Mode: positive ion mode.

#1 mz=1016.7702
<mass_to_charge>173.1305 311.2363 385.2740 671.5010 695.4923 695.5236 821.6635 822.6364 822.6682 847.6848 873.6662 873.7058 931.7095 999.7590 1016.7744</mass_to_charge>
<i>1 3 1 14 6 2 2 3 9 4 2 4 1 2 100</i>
<ann>"" "" "C25H37O3+" "" "" "" "" "" "" "" "C57H88NNaO4+•" "C59H94NaO3+ (loss of C6H9NO3)" "" "" "precursor"</ann>
Call: Tentative composition C65H103NNaO6+. This ion alone may not settle the call. Confidence 0.51. Eluted at 9.8 min.

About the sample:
Source: Homo sapiens
Method: QTOF positive mode
Material: plasma
Project: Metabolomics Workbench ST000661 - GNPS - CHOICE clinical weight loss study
